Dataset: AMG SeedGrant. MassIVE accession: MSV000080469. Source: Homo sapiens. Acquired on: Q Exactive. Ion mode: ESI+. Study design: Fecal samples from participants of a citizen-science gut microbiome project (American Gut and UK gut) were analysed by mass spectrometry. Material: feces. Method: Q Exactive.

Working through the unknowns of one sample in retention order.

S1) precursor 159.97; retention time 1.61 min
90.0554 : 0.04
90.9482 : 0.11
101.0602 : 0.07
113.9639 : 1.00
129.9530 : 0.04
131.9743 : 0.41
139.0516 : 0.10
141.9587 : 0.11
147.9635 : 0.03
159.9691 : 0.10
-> Reads as inorganic or metal-containing ion.

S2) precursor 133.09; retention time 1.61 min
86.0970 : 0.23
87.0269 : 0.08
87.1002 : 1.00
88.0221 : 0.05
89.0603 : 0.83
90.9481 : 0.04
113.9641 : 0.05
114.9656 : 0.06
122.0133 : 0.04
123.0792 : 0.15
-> No confident match or formula.

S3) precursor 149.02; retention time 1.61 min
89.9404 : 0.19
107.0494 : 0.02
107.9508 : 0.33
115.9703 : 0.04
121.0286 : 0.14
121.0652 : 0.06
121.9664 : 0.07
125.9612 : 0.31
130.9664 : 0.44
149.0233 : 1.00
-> Reads as inorganic or metal-containing ion.

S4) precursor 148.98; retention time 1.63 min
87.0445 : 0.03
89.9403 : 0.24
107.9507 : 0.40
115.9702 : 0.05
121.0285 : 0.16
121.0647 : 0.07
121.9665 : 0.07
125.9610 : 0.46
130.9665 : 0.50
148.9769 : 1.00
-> Reads as inorganic or metal-containing ion.

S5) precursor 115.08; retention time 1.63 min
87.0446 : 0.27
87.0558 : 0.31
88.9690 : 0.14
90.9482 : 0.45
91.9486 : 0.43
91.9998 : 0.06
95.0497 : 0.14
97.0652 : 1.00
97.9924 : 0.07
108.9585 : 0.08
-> Unassigned.

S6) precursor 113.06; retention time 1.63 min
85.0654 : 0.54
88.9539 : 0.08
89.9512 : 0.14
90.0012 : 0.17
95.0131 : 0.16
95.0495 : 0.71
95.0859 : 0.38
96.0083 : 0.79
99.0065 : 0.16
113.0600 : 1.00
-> Low-mass fragments fit 95.0495 C6H7O+, 85.0654 C5H9O+.

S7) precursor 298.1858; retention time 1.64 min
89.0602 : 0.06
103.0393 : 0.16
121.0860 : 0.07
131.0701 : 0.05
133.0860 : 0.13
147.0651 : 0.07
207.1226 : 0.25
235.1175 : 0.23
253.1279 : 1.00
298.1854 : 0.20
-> Low-mass fragments fit 121.0860 C5H13O3+, 89.0602 C4H9O2+.

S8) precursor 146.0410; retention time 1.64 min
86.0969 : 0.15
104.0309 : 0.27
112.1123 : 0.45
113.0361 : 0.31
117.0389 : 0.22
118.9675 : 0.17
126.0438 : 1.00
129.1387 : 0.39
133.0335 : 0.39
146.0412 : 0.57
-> Unknown.
